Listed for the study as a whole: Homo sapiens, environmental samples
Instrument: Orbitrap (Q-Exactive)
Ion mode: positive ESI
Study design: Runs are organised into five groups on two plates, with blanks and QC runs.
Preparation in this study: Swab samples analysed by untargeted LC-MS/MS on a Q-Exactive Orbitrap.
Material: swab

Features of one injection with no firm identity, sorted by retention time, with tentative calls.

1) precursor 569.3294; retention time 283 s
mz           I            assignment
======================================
569.3307     100          precursor
409.2195     17           C20H34NaO7+
381.2249     16           C19H34NaO6+
299.1275     12           C18H19O4+
227.1276     13           C12H19O4+
211.0941     7            C9H16NaO4+
189.1120     10           C9H17O4+
183.0997     7            C8H16NaO3+
125.0962     20
107.0859     8            C8H11+
103.0758     11           C5H11O2+
97.1016      12           C7H13+
89.0602      10           C4H9O2+
83.0862      8            C6H11+
Best ion formula, uncertain: C28H50NaO10+.

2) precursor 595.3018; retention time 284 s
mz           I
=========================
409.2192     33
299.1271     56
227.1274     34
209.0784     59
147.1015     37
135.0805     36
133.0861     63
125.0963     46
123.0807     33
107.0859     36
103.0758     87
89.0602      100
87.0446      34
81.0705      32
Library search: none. Candidate ion formulas, none certain: C28H48N2NaO8S+, score 0.15. Small ions: 147.1015 C7H15O3+, 135.0805 C9H11O+, 123.0807 C8H11O+, 107.0859 C8H11+, 103.0758 C5H11O2+, 89.0602 C4H9O2+, 87.0446 C4H7O2+, 81.0705 C6H9+.

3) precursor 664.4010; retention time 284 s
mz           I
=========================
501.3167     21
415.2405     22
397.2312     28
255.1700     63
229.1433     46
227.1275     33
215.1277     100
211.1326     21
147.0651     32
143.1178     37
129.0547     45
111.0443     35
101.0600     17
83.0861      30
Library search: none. No formula scored well. Small ions: 143.1178 C7H15N2O+, 129.0547 C6H9O3+, 111.0443 C6H7O2+, 101.0600 C5H9O2+, 83.0861 C6H11+.

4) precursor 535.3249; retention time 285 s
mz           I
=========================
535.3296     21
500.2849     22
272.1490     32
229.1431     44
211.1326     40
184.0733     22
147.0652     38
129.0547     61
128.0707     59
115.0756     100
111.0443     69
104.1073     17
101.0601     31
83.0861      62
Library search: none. No formula scored well. Small ions: 129.0547 C6H9O3+, 128.0707 C6H10NO2+, 115.0756 C6H11O2+, 111.0443 C6H7O2+, 104.1073 C5H14NO+, 101.0601 C5H9O2+, 83.0861 C6H11+.

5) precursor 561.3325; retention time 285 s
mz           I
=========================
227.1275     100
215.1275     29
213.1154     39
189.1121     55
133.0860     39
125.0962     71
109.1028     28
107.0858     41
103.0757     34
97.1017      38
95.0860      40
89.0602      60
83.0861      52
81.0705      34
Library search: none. No formula scored well. Small ions: 107.0858 C8H11+, 103.0757 C5H11O2+, 97.1017 C7H13+, 95.0860 C7H11+, 89.0602 C4H9O2+, 83.0861 C6H11+, 81.0705 C6H9+.

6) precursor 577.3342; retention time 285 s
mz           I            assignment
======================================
577.3369     100          precursor
363.2157     28           C21H31O5+
227.1276     59           C12H19O4+
215.1278     49           C11H19O4+
213.1152     28
189.1148     34
133.0861     45
125.0962     56
111.0443     30           C6H7O2+
103.0757     56           C5H11O2+
101.0601     32           C5H9O2+
95.0860      39           C7H11+
89.0602      75
83.0861      41           C6H11+
Best ion formula, uncertain: C32H49O9+. This scan alone may not settle the call.

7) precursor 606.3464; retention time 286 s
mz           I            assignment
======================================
571.3105     20           C29H47O11+ loss of H2O + NH3
553.3001     23           C29H45O10+ loss of 2 H2O + NH3
415.2322     26           C21H35O8+
402.2199     15
401.2166     52           C20H33O8+
397.2218     20           C21H33O7+
383.2060     38           C20H31O7+
227.1276     100          C12H19O4+
213.1120     46           C11H17O4+
189.1120     49           C9H17O4+
175.0964     22           C8H15O4+
125.0962     47
97.1016      28           C7H13+
83.0861      27           C6H11+
Best ion formula, uncertain: C29H52NO12+.

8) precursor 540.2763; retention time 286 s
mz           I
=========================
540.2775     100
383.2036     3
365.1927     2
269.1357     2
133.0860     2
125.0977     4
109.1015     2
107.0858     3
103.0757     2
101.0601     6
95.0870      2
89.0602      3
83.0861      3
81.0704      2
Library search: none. No formula scored well. Small ions: 109.1015 C8H13+, 107.0858 C8H11+, 103.0757 C5H11O2+, 101.0601 C5H9O2+, 89.0602 C4H9O2+, 83.0861 C6H11+, 81.0704 C6H9+.

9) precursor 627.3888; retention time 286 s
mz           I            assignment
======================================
627.3850     100          precursor
381.2356     7
227.1275     13           C12H19O4+
213.1116     4            C11H17O4+
189.1146     5
133.0861     4
125.0962     7
107.0859     4            C8H11+
103.0758     4            C5H11O2+
97.1026      3
95.0860      3            C7H11+
89.0602      7
83.0861      4            C6H11+
81.0705      3            C6H9+
Best ion formula, uncertain: C35H56NaO8+. This scan alone may not settle the call.

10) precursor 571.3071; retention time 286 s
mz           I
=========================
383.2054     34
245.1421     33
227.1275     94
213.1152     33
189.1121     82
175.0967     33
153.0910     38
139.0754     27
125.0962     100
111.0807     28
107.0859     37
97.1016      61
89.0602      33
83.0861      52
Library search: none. Candidate ion formulas, none certain: C24H47N2O13+, score 0.23. Small ions: 111.0807 C7H11O+, 107.0859 C8H11+, 97.1016 C7H13+, 89.0602 C4H9O2+, 83.0861 C6H11+.

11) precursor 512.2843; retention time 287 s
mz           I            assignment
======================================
230.1467     5
229.1432     36           C12H21O4+
212.1360     6
211.1327     43           C12H19O3+
149.0233     13           C8H5O3+
147.0651     38           C6H11O4+
141.0909     10           C8H13O2+
129.0547     45           C6H9O3+
111.0443     32           C6H7O2+
102.0997     5
101.0965     75           C6H13O+
101.0601     21           C5H9O2+
84.0894      7
83.0861      100          C6H11+
Likely formula C26H38O9 ([M+NH4]+, ion C26H42NO9+).

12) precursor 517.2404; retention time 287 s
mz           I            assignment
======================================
517.2405     100          precursor
272.1490     6
269.1356     4            C12H22NaO5+
229.1433     10           C12H21O4+
211.1326     10           C12H19O3+
147.0651     9            C6H11O4+
141.0905     4            C8H13O2+
129.0547     13           C6H9O3+
128.0707     14
115.0756     60           C6H11O2+
111.0443     17           C6H7O2+
101.0601     8            C5H9O2+
97.0652      6            C6H9O+
83.0861      16           C6H11+
Likely formula C26H38O9 ([M+Na]+, ion C26H38NaO9+). Another ion of the same compound would help confirm this.

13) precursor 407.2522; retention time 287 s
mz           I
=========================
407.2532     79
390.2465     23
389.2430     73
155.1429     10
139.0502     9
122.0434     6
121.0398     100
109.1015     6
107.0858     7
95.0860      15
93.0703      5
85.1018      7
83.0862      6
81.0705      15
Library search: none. Candidate ion formulas, none certain: C22H35N2O5+, score 0.84. Top candidate: [M+H]+ of C22H34N2O5. Under C22H35N2O5+: fragments: 389.2430 C22H33N2O4+, 155.1429 C10H19O+, 139.0502 C6H7N2O2+, 121.0398 C6H5N2O+, 109.1015 C8H13+, 107.0858 C8H11+, 95.0860 C7H11+, 93.0703 C7H9+, 85.1018 C6H13+, 83.0862 C6H11+, 81.0705 C6H9+. Neutral losses: H2O to 389.2430.

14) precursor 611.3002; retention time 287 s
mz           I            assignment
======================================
611.3021     100          precursor
437.2141     9            C21H34NaO8+
424.2005     5
423.1981     20           C20H32NaO8+
227.1274     11           C12H19O4+
213.1116     5            C11H17O4+
211.0940     16           C9H16NaO4+
197.0783     8            C8H14NaO4+
189.1121     5            C9H17O4+
125.0962     9
103.0757     4            C5H11O2+
97.1016      5            C7H13+
89.0602      6            C4H9O2+
83.0861      5            C6H11+
Best ion formula, uncertain: C29H48NaO12+.

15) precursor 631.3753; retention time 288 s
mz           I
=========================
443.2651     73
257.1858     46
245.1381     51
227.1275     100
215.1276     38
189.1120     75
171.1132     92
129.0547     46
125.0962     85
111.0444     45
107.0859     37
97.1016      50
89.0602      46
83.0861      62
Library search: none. No formula scored well. Small ions: 171.1132 C8H15N2O2+, 129.0547 C6H9O3+, 111.0444 C6H7O2+, 107.0859 C8H11+, 97.1016 C7H13+, 89.0602 C4H9O2+, 83.0861 C6H11+.

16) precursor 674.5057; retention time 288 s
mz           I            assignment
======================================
447.3450     6
233.1746     14           C12H25O4+
227.1274     18           C12H19O4+
189.1120     7            C9H17O4+
175.1329     41           C9H19O3+
125.0962     9
118.0945     7
117.0912     100          C6H13O2+
115.0756     17           C6H11O2+
101.0965     6            C6H13O+
99.0808      7            C6H11O+
89.0602      9            C4H9O2+
83.0861      6            C6H11+
81.0705      6            C6H9+
[M+NH4]+ of C33H68O12; best candidate, uncertain: PPG (11), CC(O)COC(C)COC(C)COC(C)COC(C)COC(C)COC(C)COC(C)COC(C)COC(C)COC(C)CO. Likely class: Organooxygen compounds.
Candidates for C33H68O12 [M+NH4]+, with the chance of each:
- 0.66 PPG (11), CC(O)COC(C)COC(C)COC(C)COC(C)COC(C)COC(C)COC(C)COC(C)COC(C)COC(C)CO
- 0.34 something else

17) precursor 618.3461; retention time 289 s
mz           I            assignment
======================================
584.3143     17
583.3107     41           C30H47O11+ loss of H2O + NH3
413.2164     45           C21H33O8+
397.2217     27           C21H33O7+
228.1311     15
227.1276     100          C12H19O4+
189.1120     47           C9H17O4+
187.0964     14           C9H15O4+
153.0909     20           C9H13O2+
125.0962     40
123.0806     39           C8H11O+
97.1016      23           C7H13+
95.0859      14           C7H11+
83.0851      14           C6H11+
Best ion formula, uncertain: C30H52NO12+. Another ion of the same compound would help confirm this.

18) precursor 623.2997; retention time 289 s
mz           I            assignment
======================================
623.3009     100          precursor
437.2135     12           C21H34NaO8+
435.1979     15           C21H32NaO8+
227.1275     12           C12H19O4+
211.0943     11           C9H16NaO4+
209.0783     27           C9H14NaO4+
189.1121     7            C9H17O4+
133.0860     7
125.0963     11
107.0859     5            C8H11+
103.0757     7            C5H11O2+
97.1016      6            C7H13+
89.0602      12           C4H9O2+
83.0862      7            C6H11+
Best ion formula, uncertain: C30H48NaO12+.

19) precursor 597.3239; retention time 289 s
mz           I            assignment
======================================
597.3260     100          precursor
438.2173     2
437.2143     8            C21H34NaO8+
410.2229     6
409.2195     21           C20H34NaO7+
249.1095     2            C12H18NaO4+
227.1277     10           C12H19O4+
211.0940     14           C9H16NaO4+
189.1120     5            C9H17O4+
183.0992     6            C8H16NaO3+
125.0940     8
107.0838     2
97.0996      5
89.0583      2
Best ion formula, uncertain: C29H50NaO11+.

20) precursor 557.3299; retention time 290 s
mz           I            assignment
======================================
557.3313     26           precursor
539.3209     20           C29H47O9+ loss of H2O
369.2277     27           C20H33O6+
227.1275     66           C12H19O4+
189.1120     88           C9H17O4+
153.0910     23           C9H13O2+
143.1069     23           C8H15O2+
125.0962     100
109.1015     17           C8H13+
107.0859     27           C8H11+
97.1016      62           C7H13+
89.0602      21           C4H9O2+
83.0861      28           C6H11+
81.0704      19           C6H9+
Best ion formula, uncertain: C29H49O10+. Another ion of the same compound would help confirm this.

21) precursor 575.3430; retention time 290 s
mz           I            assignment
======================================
539.3210     21           C29H47O9+ loss of 2 H2O
415.2323     24           C21H35O8+
387.2375     46           C20H35O7+
369.2268     40           C20H33O6+
245.1382     22           C12H21O5+
227.1276     89           C12H19O4+
215.1277     21           C11H19O4+
189.1120     97           C9H17O4+
171.1015     24           C9H15O3+
153.0909     17           C9H13O2+
125.0962     100
107.0858     19           C8H11+
97.1016      63           C7H13+
83.0861      17           C6H11+
Best ion formula, uncertain: C29H51O11+.

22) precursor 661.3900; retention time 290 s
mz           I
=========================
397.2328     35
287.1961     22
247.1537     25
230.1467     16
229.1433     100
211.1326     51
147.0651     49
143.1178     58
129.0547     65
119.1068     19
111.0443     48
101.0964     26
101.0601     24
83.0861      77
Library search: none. Candidate ion formulas, none certain: C32H57N2O12+, score 0.21. Small ions: 143.1178 C7H15N2O+, 129.0547 C6H9O3+, 119.1068 C6H15O2+, 111.0443 C6H7O2+, 101.0964 C6H13O+, 101.0601 C5H9O2+, 83.0861 C6H11+.

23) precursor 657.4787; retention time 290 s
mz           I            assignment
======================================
227.1274     71           C12H19O4+
189.1147     28
175.1353     38
133.0860     30
125.0962     39
117.0913     100          C6H13O2+
115.0756     33           C6H11O2+
109.1028     20
107.0871     23
103.0769     23
97.1016      23           C7H13+
89.0603      48           C4H9O2+ (piece *COC(C)CO)
83.0861      23           C6H11+
81.0704      21           C6H9+
[M+H]+ of C33H68O12, probably PPG (11), CC(O)COC(C)COC(C)COC(C)COC(C)COC(C)COC(C)COC(C)COC(C)COC(C)COC(C)CO. Likely class: Organooxygen compounds. This scan alone may not settle the call.
Candidates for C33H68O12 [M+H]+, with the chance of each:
- 0.81 PPG (11), CC(O)COC(C)COC(C)COC(C)COC(C)COC(C)COC(C)COC(C)COC(C)COC(C)COC(C)CO
- 0.19 something else

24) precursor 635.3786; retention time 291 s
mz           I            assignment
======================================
443.2637     81           C23H39O8+
244.1542     63
229.1434     68           C12H21O4+
227.1275     54           C12H19O4+
215.1276     81           C11H19O4+
211.1325     60           C12H19O3+
189.1120     48           C9H17O4+
147.0652     68           C6H11O4+
129.0547     100          C6H9O3+
125.0962     54
111.0444     90           C6H7O2+
101.0601     47           C5H9O2+
89.0602      47
83.0861      90           C6H11+
Best ion formula, uncertain: C35H55O10+.

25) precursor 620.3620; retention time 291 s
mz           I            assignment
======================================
585.3262     14           C30H49O11+ loss of H2O + NH3
567.3156     15           C30H47O10+ loss of 2 H2O + NH3
416.2354     15
415.2322     53           C21H35O8+
398.2251     13
397.2217     45           C21H33O7+
245.1378     12           C12H21O5+
228.1309     15
227.1275     100          C12H19O4+
189.1120     57           C9H17O4+
171.1014     14           C9H15O3+
153.0909     18           C9H13O2+
125.0962     53
97.1015      32           C7H13+
Best ion formula, uncertain: C30H54NO12+.

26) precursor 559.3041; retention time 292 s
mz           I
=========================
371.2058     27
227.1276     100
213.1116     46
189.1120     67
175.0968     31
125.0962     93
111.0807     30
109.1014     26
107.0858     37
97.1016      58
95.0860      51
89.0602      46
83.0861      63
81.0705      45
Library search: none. No formula scored well. Small ions: 111.0807 C7H11O+, 109.1014 C8H13+, 107.0858 C8H11+, 97.1016 C7H13+, 95.0860 C7H11+, 89.0602 C4H9O2+, 83.0861 C6H11+, 81.0705 C6H9+.

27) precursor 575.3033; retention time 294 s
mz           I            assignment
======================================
557.2931     7
430.2515     9
429.2480     32           C22H37O8+
227.1274     19           C12H19O4+
216.1310     14
215.1277     100          C11H19O4+
189.1120     13           C9H17O4+
147.0651     18           C6H11O4+
129.0547     27           C6H9O3+
125.0962     12
111.0443     28           C6H7O2+
101.0601     16           C5H9O2+
97.1016      7            C7H13+
83.0861      11           C6H11+
Best ion formula, uncertain: C28H47O12+. Another ion of the same compound would help confirm this.

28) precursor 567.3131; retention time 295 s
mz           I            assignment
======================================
567.3125     64           precursor
497.2717     83           C24H42NaO9+ loss of C4H6O
379.2104     20           C19H32NaO6+
227.1273     26           C12H19O4+
189.1119     22           C9H17O4+
153.0910     56           C9H13O2+
125.0962     34
116.0803     14
115.0756     100          C6H11O2+
107.0859     15           C8H11+
97.1016      19           C7H13+
97.0652      18           C6H9O+
89.0602      21           C4H9O2+
83.0861      27           C6H11+
Best ion formula, uncertain: C28H48NaO10+. Another ion of the same compound would help confirm this.

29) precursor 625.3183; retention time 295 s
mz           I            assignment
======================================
625.3185     100          precursor
438.2176     8
437.2139     27           C21H34NaO8+
227.1274     13           C12H19O4+
212.0973     3
211.0939     24           C9H16NaO4+
189.1120     7            C9H17O4+
125.0961     10
107.0859     3            C8H11+
103.0757     2            C5H11O2+
97.1016      6            C7H13+
89.0602      5            C4H9O2+
87.0446      3            C4H7O2+
83.0861      3            C6H11+
Best ion formula, uncertain: C30H50NaO12+.
